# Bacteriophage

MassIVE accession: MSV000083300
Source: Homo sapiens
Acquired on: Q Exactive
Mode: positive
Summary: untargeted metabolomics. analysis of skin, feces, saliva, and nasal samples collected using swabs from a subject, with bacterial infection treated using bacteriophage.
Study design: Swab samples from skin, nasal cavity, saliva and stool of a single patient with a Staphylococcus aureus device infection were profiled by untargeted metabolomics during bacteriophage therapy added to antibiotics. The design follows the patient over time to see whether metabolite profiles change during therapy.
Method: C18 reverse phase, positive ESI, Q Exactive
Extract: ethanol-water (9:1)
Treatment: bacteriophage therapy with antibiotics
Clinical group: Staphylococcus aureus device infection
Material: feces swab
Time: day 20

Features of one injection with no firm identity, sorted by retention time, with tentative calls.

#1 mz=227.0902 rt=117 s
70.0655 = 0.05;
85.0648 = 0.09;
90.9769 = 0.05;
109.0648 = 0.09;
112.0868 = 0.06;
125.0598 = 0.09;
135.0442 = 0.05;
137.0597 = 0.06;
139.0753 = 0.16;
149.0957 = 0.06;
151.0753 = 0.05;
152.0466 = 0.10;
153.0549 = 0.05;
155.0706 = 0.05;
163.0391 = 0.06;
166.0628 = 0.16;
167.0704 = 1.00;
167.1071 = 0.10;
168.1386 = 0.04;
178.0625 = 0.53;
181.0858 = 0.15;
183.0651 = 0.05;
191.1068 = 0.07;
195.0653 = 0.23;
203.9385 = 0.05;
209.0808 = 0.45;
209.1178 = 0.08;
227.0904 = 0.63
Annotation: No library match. No confident formula. Losses from the precursor: H2O to 209.0808, CH2O2 to 181.0858. Small ions: 167.1071 C10H15O2+, 167.0704 C9H11O3+, 155.0706 C8H11O3+, 153.0549 C8H9O3+, 149.0957 C10H13O+, 139.0753 C8H11O2+, 137.0597 C8H9O2+, 125.0598 C7H9O2+, 112.0868 C5H10N3+, 109.0648 C7H9O+, 85.0648 C5H9O+, 70.0655 C4H8N+.

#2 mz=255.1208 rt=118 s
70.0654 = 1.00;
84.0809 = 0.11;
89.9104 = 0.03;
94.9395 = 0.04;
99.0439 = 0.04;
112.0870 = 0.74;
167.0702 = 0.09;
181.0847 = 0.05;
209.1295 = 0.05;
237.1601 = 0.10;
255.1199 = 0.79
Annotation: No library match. No confident formula. Small ions: 112.0870 C5H10N3+, 84.0809 C5H10N+, 70.0654 C4H8N+. Possible markers: 70.0654 (proline immonium).

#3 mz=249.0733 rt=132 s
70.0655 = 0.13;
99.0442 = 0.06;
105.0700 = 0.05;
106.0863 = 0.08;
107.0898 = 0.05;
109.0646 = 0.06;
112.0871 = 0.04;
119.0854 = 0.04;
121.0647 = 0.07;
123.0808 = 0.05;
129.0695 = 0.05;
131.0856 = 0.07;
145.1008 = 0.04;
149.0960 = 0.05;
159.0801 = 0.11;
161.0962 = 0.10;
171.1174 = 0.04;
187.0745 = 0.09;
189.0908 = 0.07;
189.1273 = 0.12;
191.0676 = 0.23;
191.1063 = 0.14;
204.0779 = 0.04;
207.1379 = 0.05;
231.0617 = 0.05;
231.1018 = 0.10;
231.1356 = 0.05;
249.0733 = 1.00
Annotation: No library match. No confident formula. Losses from the precursor: H2O to 231.0617. Small ions: 149.0960 C10H13O+, 123.0808 C8H11O+, 121.0647 C8H9O+, 119.0854 C9H11+, 112.0871 C5H10N3+, 109.0646 C7H9O+, 106.0863 C4H12NO2+, 105.0700 C8H9+, 99.0442 C5H7O2+, 70.0655 C4H8N+. Possible markers: 70.0655 (proline immonium).

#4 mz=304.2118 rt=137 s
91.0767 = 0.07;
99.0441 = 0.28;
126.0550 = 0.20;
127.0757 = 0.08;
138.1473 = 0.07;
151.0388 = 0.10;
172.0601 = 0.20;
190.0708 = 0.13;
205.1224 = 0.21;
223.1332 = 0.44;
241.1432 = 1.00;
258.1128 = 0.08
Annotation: Tentative composition C15H30NO5+.
Candidates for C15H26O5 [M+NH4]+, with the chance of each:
CCOC1OC(C(=O)O)=CC(C(C)(C)C)C1CCCO 0.13
diethyl 3-oxoundecanedioate, CCOC(=O)CCCCCCCC(=O)CC(=O)OCC 0.10
not listed 0.77
Assigned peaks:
99.0441 C5H7O2+
126.0550 C6H8NO2+
127.0757 C7H11O2+
151.0388 C8H7O3+
190.0708 C7H12NO5+
205.1224 C13H17O2+ loss of C2H13NO3
223.1332 C13H19O3+ loss of C2H11NO2
241.1432 C13H21O4+ loss of C2H9NO

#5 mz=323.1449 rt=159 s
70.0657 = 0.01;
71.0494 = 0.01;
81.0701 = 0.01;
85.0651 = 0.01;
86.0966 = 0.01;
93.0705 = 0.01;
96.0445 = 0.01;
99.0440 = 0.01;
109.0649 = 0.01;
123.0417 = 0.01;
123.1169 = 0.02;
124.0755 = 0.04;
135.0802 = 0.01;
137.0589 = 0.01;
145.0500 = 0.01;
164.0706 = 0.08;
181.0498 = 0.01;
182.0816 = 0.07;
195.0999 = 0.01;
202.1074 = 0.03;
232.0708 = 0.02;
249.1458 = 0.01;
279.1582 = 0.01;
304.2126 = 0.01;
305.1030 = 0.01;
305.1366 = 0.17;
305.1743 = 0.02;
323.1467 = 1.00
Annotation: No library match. No confident formula. Small ions: 145.0500 C6H9O4+, 124.0755 C7H10NO+, 123.1169 C9H15+, 99.0440 C5H7O2+, 81.0701 C6H9+, 71.0494 C4H7O+, 70.0657 C4H8N+.

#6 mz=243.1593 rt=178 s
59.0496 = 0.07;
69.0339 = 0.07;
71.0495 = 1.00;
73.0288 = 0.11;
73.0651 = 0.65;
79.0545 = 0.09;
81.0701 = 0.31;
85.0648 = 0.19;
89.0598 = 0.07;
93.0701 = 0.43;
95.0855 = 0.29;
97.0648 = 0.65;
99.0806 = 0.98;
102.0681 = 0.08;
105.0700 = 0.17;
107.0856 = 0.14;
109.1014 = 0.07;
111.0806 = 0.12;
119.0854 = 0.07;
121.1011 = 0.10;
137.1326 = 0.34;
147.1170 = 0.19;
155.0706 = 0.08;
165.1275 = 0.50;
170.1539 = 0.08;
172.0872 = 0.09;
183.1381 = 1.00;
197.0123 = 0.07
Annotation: Ion C13H23O4+, likely [M+H]+ of C13H22O4; structure open.
Assigned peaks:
59.0496 C3H7O+
69.0339 C4H5O+
71.0495 C4H7O+
73.0288 C3H5O2+
73.0651 C4H9O+
79.0545 C6H7+
81.0701 C6H9+
85.0648 C5H9O+
89.0598 C4H9O2+
93.0701 C7H9+
95.0855 C7H11+
97.0648 C6H9O+
99.0806 C6H11O+
105.0700 C8H9+
107.0856 C8H11+
109.1014 C8H13+
111.0806 C7H11O+
119.0854 C9H11+
121.1011 C9H13+
137.1326 C10H17+
147.1170 C11H15+ loss of C2H8O4
155.0706 C8H11O3+ loss of C5H12O
165.1275 C11H17O+ loss of C2H6O3
183.1381 C11H19O2+ loss of C2H4O2

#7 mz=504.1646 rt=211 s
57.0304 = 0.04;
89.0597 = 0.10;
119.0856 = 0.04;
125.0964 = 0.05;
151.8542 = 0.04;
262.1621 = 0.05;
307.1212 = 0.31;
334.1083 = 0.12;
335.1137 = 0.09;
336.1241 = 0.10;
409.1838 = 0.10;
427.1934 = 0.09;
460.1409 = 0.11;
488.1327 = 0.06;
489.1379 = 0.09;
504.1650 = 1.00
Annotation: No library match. No confident formula. Small ions: 125.0964 C8H13O+, 119.0856 C9H11+, 89.0597 C4H9O2+. Possible markers: 89.0597 (polyethylene glycol unit).

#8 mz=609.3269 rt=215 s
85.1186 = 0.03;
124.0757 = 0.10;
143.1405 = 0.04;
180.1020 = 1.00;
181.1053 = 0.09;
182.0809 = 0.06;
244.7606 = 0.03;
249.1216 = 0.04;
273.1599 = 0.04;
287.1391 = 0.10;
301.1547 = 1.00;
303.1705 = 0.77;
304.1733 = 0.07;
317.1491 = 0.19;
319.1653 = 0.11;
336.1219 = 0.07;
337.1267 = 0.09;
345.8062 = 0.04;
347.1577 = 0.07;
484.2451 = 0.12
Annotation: Ion C33H45N4O7+, likely [M+H]+ of C33H44N4O7; structure open. Class: Tetrapyrroles and derivatives.
Candidates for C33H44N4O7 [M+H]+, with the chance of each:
CCC1=C(C)C(Cc2[nH]c(Cc3[nH]c(CC4NC(=O)C(C)=C4CCO)c(C)c3CCC(=O)O)c(CCC(=O)O)c2C)NC1=O 0.30
CC=C1C(=O)NC(Cc2[nH]c(Cc3[nH]c(=CC4NC(=O)C(C)C4CC)c(=CO)c3CCC(=O)O)c(CCC(=O)O)c2C)C1C 0.04
CCC1C(=O)NC(Cc2[nH]c(Cc3[nH]c(C=C4NC(=O)C(C)C4CC)c(C)c3CCC(=O)O)c(CCC(=O)O)c2C)C1=CO 0.04
not listed 0.62
Assigned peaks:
124.0757 C7H10NO+
180.1020 C10H14NO2+
182.0809 C9H12NO3+
273.1599 C16H21N2O2+
287.1391 C16H19N2O3+
301.1547 C17H21N2O3+
303.1705 C17H23N2O3+
317.1491 C17H21N2O4+
319.1653 C17H23N2O4+
484.2451 C26H34N3O6+

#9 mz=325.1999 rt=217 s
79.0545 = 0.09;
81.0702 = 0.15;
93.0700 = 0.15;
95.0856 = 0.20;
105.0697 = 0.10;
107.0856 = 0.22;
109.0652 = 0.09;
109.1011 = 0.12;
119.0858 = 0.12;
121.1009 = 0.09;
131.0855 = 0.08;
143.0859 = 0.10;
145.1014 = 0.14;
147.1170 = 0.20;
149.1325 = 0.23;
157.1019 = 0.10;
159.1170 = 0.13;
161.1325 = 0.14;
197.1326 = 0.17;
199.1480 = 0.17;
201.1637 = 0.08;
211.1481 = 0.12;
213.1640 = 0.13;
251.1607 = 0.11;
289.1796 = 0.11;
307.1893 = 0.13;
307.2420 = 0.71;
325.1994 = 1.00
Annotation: Tentative composition C18H29O5+. A better scan would help confirm this.
Assigned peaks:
79.0545 C6H7+
81.0702 C6H9+
93.0700 C7H9+
95.0856 C7H11+
105.0697 C8H9+
107.0856 C8H11+
109.0652 C7H9O+
109.1011 C8H13+
119.0858 C9H11+
121.1009 C9H13+
131.0855 C10H11+
143.0859 C11H11+
145.1014 C11H13+
147.1170 C11H15+
149.1325 C11H17+
157.1019 C12H13+
159.1170 C12H15+
161.1325 C12H17+
197.1326 C15H17+
199.1480 C15H19+
201.1637 C15H21+
211.1481 C16H19+
213.1640 C16H21+
289.1796 C18H25O3+ loss of 2 H2O
325.1994 precursor

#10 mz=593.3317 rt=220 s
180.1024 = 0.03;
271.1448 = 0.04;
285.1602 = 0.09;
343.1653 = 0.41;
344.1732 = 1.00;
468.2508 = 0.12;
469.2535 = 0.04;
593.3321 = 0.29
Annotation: Ion C33H45N4O6+, likely [M+H]+ of C33H44N4O6; structure open.
Candidates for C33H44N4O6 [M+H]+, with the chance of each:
CCC1=C(C)C(Cc2[nH]c(C=C3N=C(CC4NC(=O)C(C)C4CC)C(C)=C3CCC(=O)O)c(CCC(=O)O)c2C)NC1=O (in silico) 0.16
not listed 0.84
Assigned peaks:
285.1602 C17H21N2O2+
343.1653 C19H23N2O4+
344.1732 C19H24N2O4+•
593.3321 precursor

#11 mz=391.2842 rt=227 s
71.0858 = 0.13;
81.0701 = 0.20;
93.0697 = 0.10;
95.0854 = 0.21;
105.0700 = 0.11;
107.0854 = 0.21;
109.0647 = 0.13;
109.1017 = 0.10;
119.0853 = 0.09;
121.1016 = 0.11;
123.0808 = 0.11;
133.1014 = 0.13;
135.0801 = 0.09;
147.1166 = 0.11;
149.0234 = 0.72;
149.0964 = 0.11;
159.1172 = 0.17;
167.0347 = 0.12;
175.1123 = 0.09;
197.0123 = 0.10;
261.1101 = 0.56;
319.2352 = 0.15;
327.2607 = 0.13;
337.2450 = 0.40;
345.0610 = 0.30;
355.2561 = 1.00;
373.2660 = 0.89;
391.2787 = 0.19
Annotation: Ion formula C24H39O4+; adduct and structure open.

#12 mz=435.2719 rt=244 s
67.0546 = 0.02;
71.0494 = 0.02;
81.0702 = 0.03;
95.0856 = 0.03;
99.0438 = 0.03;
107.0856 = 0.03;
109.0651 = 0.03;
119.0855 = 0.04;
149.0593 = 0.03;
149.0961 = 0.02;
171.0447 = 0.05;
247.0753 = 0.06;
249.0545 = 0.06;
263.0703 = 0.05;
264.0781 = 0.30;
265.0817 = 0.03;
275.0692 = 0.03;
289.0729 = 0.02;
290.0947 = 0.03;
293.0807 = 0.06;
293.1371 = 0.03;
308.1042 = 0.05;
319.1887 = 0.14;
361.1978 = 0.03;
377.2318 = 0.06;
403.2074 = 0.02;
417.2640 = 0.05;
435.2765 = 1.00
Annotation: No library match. No confident formula. Small ions: 149.0961 C10H13O+, 119.0855 C9H11+, 109.0651 C7H9O+, 107.0856 C8H11+, 99.0438 C5H7O2+, 95.0856 C7H11+, 81.0702 C6H9+, 71.0494 C4H7O+, 67.0546 C5H7+.

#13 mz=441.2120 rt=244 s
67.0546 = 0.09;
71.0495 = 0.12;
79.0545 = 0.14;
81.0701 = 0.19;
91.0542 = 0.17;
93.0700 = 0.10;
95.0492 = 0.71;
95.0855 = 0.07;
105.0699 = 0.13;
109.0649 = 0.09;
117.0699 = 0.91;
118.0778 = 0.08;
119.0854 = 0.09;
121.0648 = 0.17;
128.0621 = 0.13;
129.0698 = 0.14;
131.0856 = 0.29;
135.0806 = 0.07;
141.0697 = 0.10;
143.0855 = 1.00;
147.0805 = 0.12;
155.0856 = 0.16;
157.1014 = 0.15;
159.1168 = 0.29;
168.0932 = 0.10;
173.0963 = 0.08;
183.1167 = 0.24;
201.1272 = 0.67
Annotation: Ion C22H33O9+, likely [M+H]+ of C22H32O9; structure open.
Assigned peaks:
67.0546 C5H7+
71.0495 C4H7O+
79.0545 C6H7+
81.0701 C6H9+
91.0542 C7H7+
93.0700 C7H9+
95.0492 C6H7O+
95.0855 C7H11+
105.0699 C8H9+
109.0649 C7H9O+
117.0699 C9H9+
119.0854 C9H11+
121.0648 C8H9O+
128.0621 C10H8+•
129.0698 C10H9+
131.0856 C10H11+
135.0806 C9H11O+
141.0697 C11H9+
143.0855 C11H11+
147.0805 C10H11O+
155.0856 C12H11+
157.1014 C12H13+
159.1168 C12H15+
173.0963 C12H13O+
183.1167 C14H15+
201.1272 C14H17O+

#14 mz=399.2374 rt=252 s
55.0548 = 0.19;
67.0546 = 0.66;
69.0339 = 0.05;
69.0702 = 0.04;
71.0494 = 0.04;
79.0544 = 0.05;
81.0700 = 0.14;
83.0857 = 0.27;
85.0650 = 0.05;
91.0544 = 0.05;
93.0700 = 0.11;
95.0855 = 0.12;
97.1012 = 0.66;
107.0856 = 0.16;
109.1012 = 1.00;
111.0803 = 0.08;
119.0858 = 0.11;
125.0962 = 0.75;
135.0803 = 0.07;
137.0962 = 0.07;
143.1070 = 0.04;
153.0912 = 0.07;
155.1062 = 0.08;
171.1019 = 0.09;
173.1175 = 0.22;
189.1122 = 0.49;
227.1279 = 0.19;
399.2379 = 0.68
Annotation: Ion C21H35O7+, likely [M+H]+ of C21H34O7; structure open.
Assigned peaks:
55.0548 C4H7+
67.0546 C5H7+
69.0339 C4H5O+
79.0544 C6H7+
81.0700 C6H9+
83.0857 C6H11+
85.0650 C5H9O+
91.0544 C7H7+
93.0700 C7H9+
95.0855 C7H11+
97.1012 C7H13+
107.0856 C8H11+
109.1012 C8H13+
111.0803 C7H11O+
119.0858 C9H11+
125.0962 C8H13O+
135.0803 C9H11O+
137.0962 C9H13O+
143.1070 C8H15O2+
153.0912 C9H13O2+
155.1062 C9H15O2+
171.1019 C9H15O3+
173.1175 C9H17O3+
189.1122 C9H17O4+
227.1279 C12H19O4+
399.2379 precursor

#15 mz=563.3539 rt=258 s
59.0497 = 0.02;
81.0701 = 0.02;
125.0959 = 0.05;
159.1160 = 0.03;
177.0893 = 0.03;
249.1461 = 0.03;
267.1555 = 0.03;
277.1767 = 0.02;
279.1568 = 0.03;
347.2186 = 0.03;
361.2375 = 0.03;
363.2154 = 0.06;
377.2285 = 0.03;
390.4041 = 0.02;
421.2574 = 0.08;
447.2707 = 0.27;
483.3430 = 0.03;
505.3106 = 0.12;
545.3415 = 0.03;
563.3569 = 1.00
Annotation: Ion C30H52NaO8+, likely [M+Na]+ of C30H52O8; structure open.
Candidates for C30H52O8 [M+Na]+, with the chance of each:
CC(C)(O)C=CCC(C)(O)C1CCC(C)(C2CCC(C3(C)CCC(C(C)(O)CC=CC(C)(C)OO)O3)O2)O1 0.23
not listed 0.77
Assigned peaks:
59.0497 C3H7O+
81.0701 C6H9+
125.0959 C8H13O+
159.1160 C12H15+
177.0893 C9H14NaO2+
249.1461 C13H22NaO3+
277.1767 C15H26NaO3+
279.1568 C14H24NaO4+
347.2186 C19H32NaO4+
361.2375 C22H33O4+
363.2154 C19H32NaO5+
447.2707 C24H40NaO6+
563.3569 precursor

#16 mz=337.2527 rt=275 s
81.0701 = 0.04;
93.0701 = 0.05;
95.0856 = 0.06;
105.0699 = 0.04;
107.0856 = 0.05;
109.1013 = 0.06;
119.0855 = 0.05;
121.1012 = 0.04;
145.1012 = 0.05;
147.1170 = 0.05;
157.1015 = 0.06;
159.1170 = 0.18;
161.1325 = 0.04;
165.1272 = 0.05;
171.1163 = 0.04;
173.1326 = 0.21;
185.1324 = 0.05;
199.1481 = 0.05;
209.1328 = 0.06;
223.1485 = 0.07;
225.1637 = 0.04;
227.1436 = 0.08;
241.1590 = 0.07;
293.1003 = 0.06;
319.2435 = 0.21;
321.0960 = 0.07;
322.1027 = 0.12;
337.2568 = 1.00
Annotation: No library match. No confident formula. Small ions: 173.1326 C13H17+, 165.1272 C11H17O+, 161.1325 C12H17+, 159.1170 C12H15+, 157.1015 C12H13+, 147.1170 C11H15+, 145.1012 C11H13+, 121.1012 C9H13+, 119.0855 C9H11+, 109.1013 C8H13+, 107.0856 C8H11+, 105.0699 C8H9+, 95.0856 C7H11+, 93.0701 C7H9+, 81.0701 C6H9+.

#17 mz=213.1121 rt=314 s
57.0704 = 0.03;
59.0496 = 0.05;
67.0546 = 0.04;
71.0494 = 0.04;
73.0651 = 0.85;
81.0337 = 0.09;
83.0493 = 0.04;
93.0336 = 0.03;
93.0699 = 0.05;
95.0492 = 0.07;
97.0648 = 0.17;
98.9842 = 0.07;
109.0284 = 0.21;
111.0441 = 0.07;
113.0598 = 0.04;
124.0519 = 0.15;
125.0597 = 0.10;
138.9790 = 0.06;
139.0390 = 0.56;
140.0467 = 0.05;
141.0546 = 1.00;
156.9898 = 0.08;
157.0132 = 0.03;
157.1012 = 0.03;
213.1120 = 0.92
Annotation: Ion C11H17O4+, likely [M+H]+ of C11H16O4; structure open.
Assigned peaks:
59.0496 C3H7O+
71.0494 C4H7O+
73.0651 C4H9O+
81.0337 C5H5O+
83.0493 C5H7O+
93.0699 C7H9+
95.0492 C6H7O+
97.0648 C6H9O+
109.0284 C6H5O2+
111.0441 C6H7O2+
124.0519 C7H8O2+•
125.0597 C7H9O2+ loss of C4H8O2
139.0390 C7H7O3+ loss of C4H10O
141.0546 C7H9O3+ loss of C4H8O
213.1120 precursor

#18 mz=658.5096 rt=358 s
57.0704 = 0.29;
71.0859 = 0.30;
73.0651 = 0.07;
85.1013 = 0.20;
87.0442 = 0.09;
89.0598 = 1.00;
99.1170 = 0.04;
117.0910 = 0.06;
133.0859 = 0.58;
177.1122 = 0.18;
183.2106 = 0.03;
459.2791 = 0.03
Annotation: Tentatively C13-Alcohol-10-ethoxylate, CCCCCCCCCCCCCOCCOCCOCCOCCOCCOCCOCCOCCOCCOCCO or a related isomer (C33H68O11, [M+NH4]+).
Candidates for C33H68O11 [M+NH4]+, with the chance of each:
C13-Alcohol-10-ethoxylate, CCCCCCCCCCCCCOCCOCCOCCOCCOCCOCCOCCOCCOCCOCCO 0.38
CC(C)CCCCCCCCCCOCCOCCOCCOCCOCCOCCOCCOCCOCCOCCO 0.04
not listed 0.58
Assigned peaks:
57.0704 C4H9+
71.0859 C5H11+
73.0651 C4H9O+
85.1013 C6H13+
87.0442 C4H7O2+
89.0598 C4H9O2+
117.0910 C6H13O2+
133.0859 C6H13O3+
177.1122 C8H17O4+

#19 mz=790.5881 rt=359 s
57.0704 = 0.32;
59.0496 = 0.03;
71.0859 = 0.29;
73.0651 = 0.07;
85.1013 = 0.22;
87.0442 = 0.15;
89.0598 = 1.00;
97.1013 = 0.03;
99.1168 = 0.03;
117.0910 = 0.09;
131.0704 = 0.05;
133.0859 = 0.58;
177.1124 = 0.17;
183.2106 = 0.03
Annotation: Ion C39H84NO14+, likely [M+NH4]+ of C39H80O14; structure open.
Candidates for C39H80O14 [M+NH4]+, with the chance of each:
CCCCCCCCCCCCCOCCOCCOCCOCCOCCOCCOCCOCCOCCOCCOCCOCCOCCO 0.26
CC(C)CCCCCCCCCCOCCOCCOCCOCCOCCOCCOCCOCCOCCOCCOCCOCCOCCO 0.05
not listed 0.69
Assigned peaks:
57.0704 C4H9+
71.0859 C5H11+
73.0651 C4H9O+
85.1013 C6H13+
87.0442 C4H7O2+
89.0598 C4H9O2+
117.0910 C6H13O2+
131.0704 C6H11O3+
133.0859 C6H13O3+
177.1124 C8H17O4+
